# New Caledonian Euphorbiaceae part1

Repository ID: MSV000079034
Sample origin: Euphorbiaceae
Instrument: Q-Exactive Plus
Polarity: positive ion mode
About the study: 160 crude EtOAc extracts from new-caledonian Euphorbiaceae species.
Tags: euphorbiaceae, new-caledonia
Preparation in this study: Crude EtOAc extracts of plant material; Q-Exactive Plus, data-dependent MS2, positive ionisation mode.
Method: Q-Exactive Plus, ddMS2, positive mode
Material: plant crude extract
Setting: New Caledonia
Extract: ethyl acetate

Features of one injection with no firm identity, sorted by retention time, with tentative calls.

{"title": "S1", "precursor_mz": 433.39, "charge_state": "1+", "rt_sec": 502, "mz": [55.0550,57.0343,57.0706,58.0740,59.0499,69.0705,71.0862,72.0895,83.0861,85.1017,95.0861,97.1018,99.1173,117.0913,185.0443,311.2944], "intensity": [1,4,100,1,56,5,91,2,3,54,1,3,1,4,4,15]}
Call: Small ions: 85.1017 C6H13+, 71.0862 C5H11+, 69.0705 C5H9+, 59.0499 C3H7O+, 57.0706 C4H9+. No confident formula. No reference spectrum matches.

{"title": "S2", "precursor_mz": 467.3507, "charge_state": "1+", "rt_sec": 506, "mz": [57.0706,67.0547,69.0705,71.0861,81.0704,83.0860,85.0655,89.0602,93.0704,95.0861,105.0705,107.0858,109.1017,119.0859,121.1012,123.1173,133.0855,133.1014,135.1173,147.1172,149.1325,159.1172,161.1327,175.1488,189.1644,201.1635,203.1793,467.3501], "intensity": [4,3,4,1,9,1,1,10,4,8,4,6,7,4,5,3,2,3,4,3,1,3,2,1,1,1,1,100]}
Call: Small ions: 161.1327 C12H17+, 159.1172 C12H15+, 149.1325 C11H17+, 147.1172 C11H15+, 133.1014 C10H13+, 123.1173 C9H15+, 119.0859 C9H11+, 109.1017 C8H13+, 107.0858 C8H11+, 105.0705 C8H9+, 95.0861 C7H11+, 93.0704 C7H9+, 89.0602 C4H9O2+, 85.0655 C5H9O+, 83.0860 C6H11+, 81.0704 C6H9+, 71.0861 C5H11+, 69.0705 C5H9+, 67.0547 C5H7+, 57.0706 C4H9+. No confident formula. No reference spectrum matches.

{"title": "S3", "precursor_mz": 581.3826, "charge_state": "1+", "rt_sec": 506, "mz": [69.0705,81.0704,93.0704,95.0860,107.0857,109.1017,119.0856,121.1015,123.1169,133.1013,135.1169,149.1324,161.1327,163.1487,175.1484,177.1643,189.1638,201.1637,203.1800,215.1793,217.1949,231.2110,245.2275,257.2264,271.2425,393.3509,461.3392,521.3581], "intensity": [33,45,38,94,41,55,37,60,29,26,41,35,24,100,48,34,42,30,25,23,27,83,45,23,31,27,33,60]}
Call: Small ions: 163.1487 C12H19+, 161.1327 C12H17+, 149.1324 C11H17+, 133.1013 C10H13+, 123.1169 C9H15+, 119.0856 C9H11+, 109.1017 C8H13+, 107.0857 C8H11+, 95.0860 C7H11+, 93.0704 C7H9+, 81.0704 C6H9+, 69.0705 C5H9+. No confident formula. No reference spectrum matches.
